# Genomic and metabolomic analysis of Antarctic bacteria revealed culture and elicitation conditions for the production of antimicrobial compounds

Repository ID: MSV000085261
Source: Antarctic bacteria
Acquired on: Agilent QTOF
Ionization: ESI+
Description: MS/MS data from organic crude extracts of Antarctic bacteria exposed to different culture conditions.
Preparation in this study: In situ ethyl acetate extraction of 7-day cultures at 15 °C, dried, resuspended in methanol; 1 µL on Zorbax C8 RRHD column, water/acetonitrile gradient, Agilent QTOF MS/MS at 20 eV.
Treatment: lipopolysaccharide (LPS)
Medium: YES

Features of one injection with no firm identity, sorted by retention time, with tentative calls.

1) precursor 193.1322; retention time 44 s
major, > 25 %	53.0376 [C4H5+] / 54.0338 [C3H4N+] / 56.0476 [C3H6N+] / 65.0360 / 68.0498 [C4H6N+] / 80.0493 [C5H6N+] / 92.0450 / 94.0533 / 95.0576 / 135.0877
Likely formula C11H16N2O ([M+H]+, ion C11H17N2O+). Confidence 0.83.

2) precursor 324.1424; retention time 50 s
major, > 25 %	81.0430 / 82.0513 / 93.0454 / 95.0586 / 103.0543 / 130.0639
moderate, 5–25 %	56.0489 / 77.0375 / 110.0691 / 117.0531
Low-mass fragments fit 117.0531 C5H9O3+, 103.0543 C8H7+, 56.0489 C3H6N+.

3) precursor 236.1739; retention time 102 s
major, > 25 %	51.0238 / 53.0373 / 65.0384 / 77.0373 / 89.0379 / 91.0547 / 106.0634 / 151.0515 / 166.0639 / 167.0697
Ion formula probably C13H22N3O+. This ion alone may not settle the call. Much of the strong signal is not assigned to this ion.

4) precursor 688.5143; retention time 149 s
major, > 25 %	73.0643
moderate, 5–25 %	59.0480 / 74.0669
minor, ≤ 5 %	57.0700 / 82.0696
Low-mass fragments fit 59.0480 C3H7O+. Tentative formulas, best first: C41H70NO7+ (score 0.25, explains 58%).

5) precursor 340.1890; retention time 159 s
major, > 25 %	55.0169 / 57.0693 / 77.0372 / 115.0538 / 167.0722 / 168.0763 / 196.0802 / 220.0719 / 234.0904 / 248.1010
Ion formula probably C21H26NO3+.
